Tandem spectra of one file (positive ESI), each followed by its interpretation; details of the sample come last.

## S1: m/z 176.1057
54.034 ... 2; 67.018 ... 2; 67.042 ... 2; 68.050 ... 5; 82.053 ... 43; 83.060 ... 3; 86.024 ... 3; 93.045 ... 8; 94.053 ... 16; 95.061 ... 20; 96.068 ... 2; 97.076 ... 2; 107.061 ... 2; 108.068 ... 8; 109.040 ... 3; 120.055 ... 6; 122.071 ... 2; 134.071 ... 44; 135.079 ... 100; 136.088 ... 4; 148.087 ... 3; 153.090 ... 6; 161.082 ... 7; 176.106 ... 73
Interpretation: Best ion formula, uncertain: C9H15NNaO+. This ion alone may not settle the call. Retention time: 6.2 min.

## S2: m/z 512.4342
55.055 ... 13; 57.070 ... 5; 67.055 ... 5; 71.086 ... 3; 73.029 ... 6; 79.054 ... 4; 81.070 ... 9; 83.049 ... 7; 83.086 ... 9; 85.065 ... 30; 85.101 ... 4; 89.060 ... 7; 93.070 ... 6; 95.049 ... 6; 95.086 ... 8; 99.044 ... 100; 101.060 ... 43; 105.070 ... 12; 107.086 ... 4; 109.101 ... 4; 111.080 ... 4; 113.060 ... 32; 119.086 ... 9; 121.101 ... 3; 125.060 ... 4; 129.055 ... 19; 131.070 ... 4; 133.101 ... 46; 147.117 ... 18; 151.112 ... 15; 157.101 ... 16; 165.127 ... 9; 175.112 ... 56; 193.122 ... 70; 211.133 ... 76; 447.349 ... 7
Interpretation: C30H58NO5+; most likely C30H54O5 as [M+NH4]+. No structure assigned. Estimated probability 0.78. Retention time: 6.2 min.
Peak assignments: 55.055: C4H7+; 57.070: C4H9+; 67.055: C5H7+; 73.029: C3H5O2+; 79.054: C6H7+; 81.070: C6H9+; 83.049: C5H7O+; 83.086: C6H11+; 85.065: C5H9O+; 93.070: C7H9+; 95.049: C6H7O+; 95.086: C7H11+; 99.044: C5H7O2+; 101.060: C5H9O2+; 105.070: C8H9+; 107.086: C8H11+; 111.080: C7H11O+; 113.060: C6H9O2+; 119.086: C9H11+; 129.055: C6H9O3+; 147.117: C11H15+; 151.112: C10H15O+; 157.101: C12H13+; 165.127: C11H17O+; 175.112: C12H15O+; 193.122: C12H17O2+; 211.133: C12H19O3+

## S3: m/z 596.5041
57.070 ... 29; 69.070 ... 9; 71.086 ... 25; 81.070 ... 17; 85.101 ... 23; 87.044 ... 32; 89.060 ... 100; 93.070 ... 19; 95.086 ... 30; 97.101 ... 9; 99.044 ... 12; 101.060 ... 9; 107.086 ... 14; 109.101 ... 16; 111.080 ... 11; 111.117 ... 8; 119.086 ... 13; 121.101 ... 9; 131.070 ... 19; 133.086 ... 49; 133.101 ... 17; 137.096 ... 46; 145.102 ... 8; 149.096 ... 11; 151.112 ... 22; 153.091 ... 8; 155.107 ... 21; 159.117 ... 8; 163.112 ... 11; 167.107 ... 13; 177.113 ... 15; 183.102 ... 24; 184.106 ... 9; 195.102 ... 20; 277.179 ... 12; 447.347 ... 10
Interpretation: Low-mass fragments fit 163.112 C11H15O+, 159.117 C12H15+, 155.107 C9H15O2+, 151.112 C10H15O+, 149.096 C10H13O+, 145.102 C11H13+, 137.096 C9H13O+, 119.086 C9H11+, 111.117 C8H15+, 109.101 C8H13+, 107.086 C8H11+, 101.060 C5H9O2+, 97.101 C7H13+, 95.086 C7H11+, 93.070 C7H9+, 89.060 C4H9O2+, 87.044 C4H7O2+, 85.101 C6H13+, 81.070 C6H9+, 71.086 C5H11+, 69.070 C5H9+, 57.070 C4H9+. Often a marker: 89.060 (polyethylene glycol unit); isomers are possible. Retention time: 6.2 min.

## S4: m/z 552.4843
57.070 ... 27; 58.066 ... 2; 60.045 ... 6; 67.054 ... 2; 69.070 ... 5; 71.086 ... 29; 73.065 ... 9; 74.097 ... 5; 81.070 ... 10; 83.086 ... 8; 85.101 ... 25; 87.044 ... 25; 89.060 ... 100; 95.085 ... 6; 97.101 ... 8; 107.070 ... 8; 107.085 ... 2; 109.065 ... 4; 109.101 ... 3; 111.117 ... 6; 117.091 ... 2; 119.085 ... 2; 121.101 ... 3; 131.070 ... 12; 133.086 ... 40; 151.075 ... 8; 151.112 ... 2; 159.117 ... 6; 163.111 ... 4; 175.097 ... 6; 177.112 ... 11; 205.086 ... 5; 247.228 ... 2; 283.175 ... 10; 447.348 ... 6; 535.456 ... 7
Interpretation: C30H66NO7+; most likely C30H62O7 as [M+NH4]+. No structure assigned. Estimated probability 0.71. Retention time: 6.2 min.
Peak assignments: 57.070: C4H9+; 69.070: C5H9+; 71.086: C5H11+; 73.065: C4H9O+; 81.070: C6H9+; 83.086: C6H11+; 85.101: C6H13+; 87.044: C4H7O2+; 95.085: C7H11+; 97.101: C7H13+; 107.070: C4H11O3+; 109.065: C7H9O+; 111.117: C8H15+; 131.070: C6H11O3+; 151.075: C9H11O2+; 159.117: C12H15+; 163.111: C11H15O+; 175.097: C8H15O4+; 283.175: C12H27O7+; 535.456: C30H63O7+
Chance of each structure for C30H62O7 [M+NH4]+: 0.38 CCCCCCCCCCCCCCCCCCOCCOCCOCCOCCOCCOCCO; 0.62 not listed

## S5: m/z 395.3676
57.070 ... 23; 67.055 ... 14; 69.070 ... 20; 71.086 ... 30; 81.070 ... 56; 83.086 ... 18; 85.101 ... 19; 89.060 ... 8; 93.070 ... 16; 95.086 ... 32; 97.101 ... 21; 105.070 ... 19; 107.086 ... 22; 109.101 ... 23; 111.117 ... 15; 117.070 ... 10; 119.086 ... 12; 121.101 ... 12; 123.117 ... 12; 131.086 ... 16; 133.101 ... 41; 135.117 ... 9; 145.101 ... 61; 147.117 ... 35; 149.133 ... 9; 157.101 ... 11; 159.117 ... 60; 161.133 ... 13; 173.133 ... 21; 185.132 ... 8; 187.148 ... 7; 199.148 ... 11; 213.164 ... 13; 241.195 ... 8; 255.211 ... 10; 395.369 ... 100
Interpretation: C29H47+; most likely C29H50O2 as [M+H-2H2O]+. No structure assigned. Estimated probability 0.86. Retention time: 6.3 min.
Peak assignments: 57.070: C4H9+; 67.055: C5H7+; 69.070: C5H9+; 71.086: C5H11+; 81.070: C6H9+; 83.086: C6H11+; 85.101: C6H13+; 93.070: C7H9+; 95.086: C7H11+; 97.101: C7H13+; 105.070: C8H9+; 107.086: C8H11+; 109.101: C8H13+; 111.117: C8H15+; 117.070: C9H9+; 119.086: C9H11+; 123.117: C9H15+; 131.086: C10H11+; 135.117: C10H15+; 145.101: C11H13+; 147.117: C11H15+; 149.133: C11H17+; 157.101: C12H13+; 159.117: C12H15+; 161.133: C12H17+; 173.133: C13H17+; 185.132: C14H17+; 187.148: C14H19+; 199.148: C15H19+; 213.164: C16H21+; 241.195: C18H25+; 255.211: C19H27+; 395.369: C29H47+ precursor

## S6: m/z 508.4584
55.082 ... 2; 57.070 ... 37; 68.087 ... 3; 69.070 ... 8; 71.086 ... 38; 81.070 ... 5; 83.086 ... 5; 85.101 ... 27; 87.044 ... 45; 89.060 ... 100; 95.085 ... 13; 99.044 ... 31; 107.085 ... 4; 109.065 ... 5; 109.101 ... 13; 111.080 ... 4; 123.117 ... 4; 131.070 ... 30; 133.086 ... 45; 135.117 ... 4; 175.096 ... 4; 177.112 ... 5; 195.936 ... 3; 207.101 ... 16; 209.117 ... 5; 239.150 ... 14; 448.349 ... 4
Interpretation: Best ion formula, uncertain: C28H62NO6+. Estimated probability 0.67. Retention time: 6.3 min.
Peak assignments: 57.070: C4H9+; 69.070: C5H9+; 71.086: C5H11+; 81.070: C6H9+; 83.086: C6H11+; 85.101: C6H13+; 87.044: C4H7O2+; 95.085: C7H11+; 99.044: C5H7O2+; 109.065: C7H9O+; 109.101: C8H13+; 111.080: C7H11O+; 131.070: C6H11O3+; 239.150: C10H23O6+
Chance of each structure for C28H58O6 [M+NH4]+: 0.28 2-[2-[2-[2-(2-octadecoxyethoxy)ethoxy]ethoxy]ethoxy]ethanol, CCCCCCCCCCCCCCCCCCOCCOCCOCCOCCOCCO; 0.72 not listed

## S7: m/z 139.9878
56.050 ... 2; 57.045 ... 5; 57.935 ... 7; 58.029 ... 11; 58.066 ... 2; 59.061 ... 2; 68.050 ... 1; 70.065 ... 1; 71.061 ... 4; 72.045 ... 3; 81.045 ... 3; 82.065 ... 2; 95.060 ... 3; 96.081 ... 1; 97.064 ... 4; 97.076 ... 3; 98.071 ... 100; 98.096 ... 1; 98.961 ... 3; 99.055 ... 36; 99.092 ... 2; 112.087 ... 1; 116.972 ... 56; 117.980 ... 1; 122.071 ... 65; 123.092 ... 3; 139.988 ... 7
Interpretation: Not annotated. Retention time: 6.3 min.

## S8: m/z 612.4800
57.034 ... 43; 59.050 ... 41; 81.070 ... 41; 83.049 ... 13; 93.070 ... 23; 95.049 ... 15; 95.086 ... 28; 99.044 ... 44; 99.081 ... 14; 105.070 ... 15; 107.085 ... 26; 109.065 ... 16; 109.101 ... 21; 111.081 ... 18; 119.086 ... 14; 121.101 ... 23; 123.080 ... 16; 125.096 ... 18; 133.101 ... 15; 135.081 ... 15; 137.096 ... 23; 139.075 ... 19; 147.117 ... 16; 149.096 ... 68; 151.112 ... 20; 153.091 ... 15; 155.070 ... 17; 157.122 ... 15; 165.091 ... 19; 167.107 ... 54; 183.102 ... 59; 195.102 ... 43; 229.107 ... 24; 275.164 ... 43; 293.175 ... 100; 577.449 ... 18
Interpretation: Best ion formula, uncertain: C35H66NO7+. Estimated probability 0.58. Retention time: 6.3 min.
Peak assignments: 57.034: C3H5O+; 59.050: C3H7O+; 81.070: C6H9+; 83.049: C5H7O+; 93.070: C7H9+; 95.049: C6H7O+; 95.086: C7H11+; 99.044: C5H7O2+; 99.081: C6H11O+; 105.070: C8H9+; 107.085: C8H11+; 109.065: C7H9O+; 109.101: C8H13+; 111.081: C7H11O+; 119.086: C9H11+; 123.080: C8H11O+; 135.081: C9H11O+; 137.096: C9H13O+; 139.075: C8H11O2+; 147.117: C11H15+; 149.096: C10H13O+; 151.112: C10H15O+; 153.091: C9H13O2+; 155.070: C8H11O3+; 157.122: C9H17O2+; 165.091: C10H13O2+; 167.107: C10H15O2+; 183.102: C10H15O3+; 195.102: C11H15O3+; 229.107: C11H17O5+; 275.164: C17H23O3+; 293.175: C17H25O4+; 577.449: C35H61O6+

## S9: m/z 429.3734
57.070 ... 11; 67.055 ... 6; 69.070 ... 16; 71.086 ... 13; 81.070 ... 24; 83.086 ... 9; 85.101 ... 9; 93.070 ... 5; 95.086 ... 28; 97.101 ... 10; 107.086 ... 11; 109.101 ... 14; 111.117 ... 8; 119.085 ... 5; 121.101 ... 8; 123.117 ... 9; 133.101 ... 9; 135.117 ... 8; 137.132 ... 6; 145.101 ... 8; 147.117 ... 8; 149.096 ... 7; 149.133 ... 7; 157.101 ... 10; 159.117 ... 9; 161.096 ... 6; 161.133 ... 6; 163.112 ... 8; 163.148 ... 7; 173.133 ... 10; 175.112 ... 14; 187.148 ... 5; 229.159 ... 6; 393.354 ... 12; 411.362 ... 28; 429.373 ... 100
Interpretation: Tentatively CCC(CCC(C)C1CCC2C3C(=O)C=C4CC(O)CCC4(C)C3CCC12C)C(C)C or a related isomer (C29H48O2, [M+H]+). Estimated probability 0.51. Retention time: 6.3 min.
Peak assignments: 57.070: C4H9+; 67.055: C5H7+; 69.070: C5H9+; 71.086: C5H11+; 81.070: C6H9+; 83.086: C6H11+; 85.101: C6H13+; 93.070: C7H9+; 95.086: C7H11+; 97.101: C7H13+; 107.086: C8H11+; 109.101: C8H13+; 111.117: C8H15+; 119.085: C9H11+; 123.117: C9H15+; 135.117: C10H15+; 137.132: C10H17+; 145.101: C11H13+; 147.117: C11H15+; 149.096: C10H13O+; 149.133: C11H17+; 157.101: C12H13+; 159.117: C12H15+; 161.096: C11H13O+; 161.133: C12H17+; 163.112: C11H15O+; 163.148: C12H19+; 173.133: C13H17+; 175.112: C12H15O+; 187.148: C14H19+; 229.159: C16H21O+; 393.354: C29H45+; 411.362: C29H47O+; 429.373: C29H49O2+ precursor
Chance of each structure for C29H48O2 [M+H]+: 0.40 CCC(CCC(C)C1CCC2C3C(=O)C=C4CC(O)CCC4(C)C3CCC12C)C(C)C; 0.08 Stigmastane-3,6-dione, CCC(CCC(C)C1CCC2C3CC(=O)C4CC(=O)CCC4(C)C3CCC12C)C(C)C; 0.04 CCC(CCC(C)C1CCC2C3C(C=O)=C4CC(O)CCC4(C)C3CCC12C)C(C)C; 0.03 CCC(CCC(C)C1CCC2C3C(=O)C(=O)C4CCCCC4(C)C3CCC12C)C(C)C; 0.45 not listed

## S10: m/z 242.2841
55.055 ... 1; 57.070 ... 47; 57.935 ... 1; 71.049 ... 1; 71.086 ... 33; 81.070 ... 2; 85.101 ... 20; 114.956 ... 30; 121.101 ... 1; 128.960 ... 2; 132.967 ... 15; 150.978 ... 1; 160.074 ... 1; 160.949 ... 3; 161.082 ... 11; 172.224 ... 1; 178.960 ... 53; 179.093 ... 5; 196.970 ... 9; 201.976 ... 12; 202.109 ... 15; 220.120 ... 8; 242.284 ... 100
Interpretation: Composition C16H36N+; not identified further. Retention time: 6.3 min.

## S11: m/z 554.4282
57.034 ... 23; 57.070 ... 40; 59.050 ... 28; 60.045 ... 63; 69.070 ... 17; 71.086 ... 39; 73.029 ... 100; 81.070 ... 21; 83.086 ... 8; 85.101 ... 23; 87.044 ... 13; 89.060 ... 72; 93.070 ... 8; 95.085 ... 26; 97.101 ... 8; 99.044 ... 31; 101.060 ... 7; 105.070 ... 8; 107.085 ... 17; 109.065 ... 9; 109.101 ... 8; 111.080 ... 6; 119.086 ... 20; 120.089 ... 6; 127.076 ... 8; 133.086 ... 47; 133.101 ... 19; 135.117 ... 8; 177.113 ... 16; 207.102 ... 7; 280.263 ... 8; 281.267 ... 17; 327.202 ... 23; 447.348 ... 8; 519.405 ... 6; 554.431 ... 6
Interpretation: Best ion formula, uncertain: C28H60NO9+. A better scan would help confirm this. Estimated probability 0.72. Retention time: 6.3 min.
Peak assignments: 57.034: C3H5O+; 57.070: C4H9+; 59.050: C3H7O+; 69.070: C5H9+; 71.086: C5H11+; 73.029: C3H5O2+; 81.070: C6H9+; 83.086: C6H11+; 85.101: C6H13+; 87.044: C4H7O2+; 89.060: C4H9O2+; 93.070: C7H9+; 95.085: C7H11+; 97.101: C7H13+; 99.044: C5H7O2+; 101.060: C5H9O2+; 105.070: C8H9+; 107.085: C8H11+; 109.065: C7H9O+; 109.101: C8H13+; 111.080: C7H11O+; 119.086: C9H11+; 127.076: C7H11O2+; 135.117: C10H15+; 177.113: C8H17O4+; 207.102: C12H15O3+; 280.263: C18H34NO+; 327.202: C14H31O8+; 554.431: C28H60NO9+ precursor

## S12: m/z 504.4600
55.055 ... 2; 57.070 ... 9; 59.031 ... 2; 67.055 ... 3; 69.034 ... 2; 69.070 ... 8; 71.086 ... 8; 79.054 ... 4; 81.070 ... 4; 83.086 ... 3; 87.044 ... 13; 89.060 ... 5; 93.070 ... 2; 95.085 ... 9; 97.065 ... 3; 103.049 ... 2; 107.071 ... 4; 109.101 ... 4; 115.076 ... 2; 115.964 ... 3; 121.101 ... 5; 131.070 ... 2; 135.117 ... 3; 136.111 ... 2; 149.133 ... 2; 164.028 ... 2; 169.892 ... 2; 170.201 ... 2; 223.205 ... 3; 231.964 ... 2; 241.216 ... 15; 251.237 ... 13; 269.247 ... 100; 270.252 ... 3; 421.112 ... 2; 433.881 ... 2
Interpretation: Candidate ion formulas, none certain: C29H62NO5+ (score 0.46, explains 94%). Low-mass fragments fit 95.085 C7H11+, 87.044 C4H7O2+, 71.086 C5H11+, 69.070 C5H9+, 57.070 C4H9+. Retention time: 6.3 min.

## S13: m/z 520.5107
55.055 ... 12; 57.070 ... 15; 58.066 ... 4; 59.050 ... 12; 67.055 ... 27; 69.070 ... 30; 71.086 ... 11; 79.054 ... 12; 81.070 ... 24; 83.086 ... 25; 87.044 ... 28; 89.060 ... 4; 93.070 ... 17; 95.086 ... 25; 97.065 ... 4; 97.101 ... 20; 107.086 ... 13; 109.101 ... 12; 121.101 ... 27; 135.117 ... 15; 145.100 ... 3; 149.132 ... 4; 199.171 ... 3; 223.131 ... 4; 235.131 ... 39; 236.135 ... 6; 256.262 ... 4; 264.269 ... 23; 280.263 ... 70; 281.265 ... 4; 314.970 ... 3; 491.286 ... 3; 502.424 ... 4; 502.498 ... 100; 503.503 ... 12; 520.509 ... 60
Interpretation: C34H66NO2+; most likely C34H67NO3 as [M+H-H2O]+. No structure assigned. Estimated probability 0.71. Retention time: 6.3 min.
Peak assignments: 55.055: C4H7+; 57.070: C4H9+; 59.050: C3H7O+; 67.055: C5H7+; 69.070: C5H9+; 71.086: C5H11+; 79.054: C6H7+; 81.070: C6H9+; 83.086: C6H11+; 87.044: C4H7O2+; 93.070: C7H9+; 95.086: C7H11+; 97.101: C7H13+; 107.086: C8H11+; 109.101: C8H13+; 135.117: C10H15+; 149.132: C11H17+; 264.269: C18H34N+; 280.263: C18H34NO+; 502.498: C34H64NO+; 520.509: C34H66NO2+ precursor

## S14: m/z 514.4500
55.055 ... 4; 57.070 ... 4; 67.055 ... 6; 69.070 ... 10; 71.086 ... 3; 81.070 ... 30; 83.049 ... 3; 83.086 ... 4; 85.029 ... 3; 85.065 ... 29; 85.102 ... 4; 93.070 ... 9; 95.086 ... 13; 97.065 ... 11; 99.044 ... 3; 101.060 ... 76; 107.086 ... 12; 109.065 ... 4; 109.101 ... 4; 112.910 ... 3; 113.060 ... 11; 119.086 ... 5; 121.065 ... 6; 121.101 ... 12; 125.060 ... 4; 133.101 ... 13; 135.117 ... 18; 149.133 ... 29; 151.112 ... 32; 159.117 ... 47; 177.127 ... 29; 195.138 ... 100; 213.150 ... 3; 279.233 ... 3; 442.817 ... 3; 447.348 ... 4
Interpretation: Low-mass fragments fit 159.117 C12H15+, 149.133 C11H17+, 135.117 C10H15+, 119.086 C9H11+, 113.060 C6H9O2+, 107.086 C8H11+, 97.065 C6H9O+, 95.086 C7H11+, 93.070 C7H9+, 85.065 C5H9O+, 81.070 C6H9+, 69.070 C5H9+, 67.055 C5H7+. Retention time: 6.4 min.

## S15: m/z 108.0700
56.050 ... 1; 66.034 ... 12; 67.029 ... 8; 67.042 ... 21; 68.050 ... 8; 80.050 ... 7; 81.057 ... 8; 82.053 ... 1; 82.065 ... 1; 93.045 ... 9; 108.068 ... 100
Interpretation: Low-mass fragments fit 93.045 C5H5N2+, 80.050 C5H6N+, 68.050 C4H6N+, 67.029 C3H3N2+, 66.034 C4H4N+. Retention time: 6.4 min.

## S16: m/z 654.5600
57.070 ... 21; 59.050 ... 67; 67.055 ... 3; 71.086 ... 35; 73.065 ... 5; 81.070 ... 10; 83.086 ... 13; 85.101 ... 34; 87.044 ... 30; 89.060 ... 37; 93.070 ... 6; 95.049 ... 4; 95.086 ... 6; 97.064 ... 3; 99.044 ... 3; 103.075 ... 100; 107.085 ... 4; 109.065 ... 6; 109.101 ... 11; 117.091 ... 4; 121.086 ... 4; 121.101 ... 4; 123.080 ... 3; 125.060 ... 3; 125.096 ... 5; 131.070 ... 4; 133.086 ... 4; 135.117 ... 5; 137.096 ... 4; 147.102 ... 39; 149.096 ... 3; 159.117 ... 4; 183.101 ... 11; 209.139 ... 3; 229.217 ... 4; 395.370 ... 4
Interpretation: Low-mass fragments fit 109.101 C8H13+, 95.086 C7H11+, 93.070 C7H9+, 89.060 C4H9O2+, 87.044 C4H7O2+, 85.101 C6H13+, 83.086 C6H11+, 81.070 C6H9+, 71.086 C5H11+, 59.050 C3H7O+, 57.070 C4H9+. Often a marker: 89.060 (polyethylene glycol unit); isomers are possible. Retention time: 6.4 min.

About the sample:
Organism or sample type: Homo sapiens
Instrument: Q Exactive
Study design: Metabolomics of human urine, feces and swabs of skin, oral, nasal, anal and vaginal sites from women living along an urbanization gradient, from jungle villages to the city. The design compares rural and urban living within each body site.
Extract: ethanol-water (9:1)
Clinical group: healthy
Material: nasal cavity
Method: C18 positive ESI, Q Exactive
Study: Amerindians UrbanizationGradient
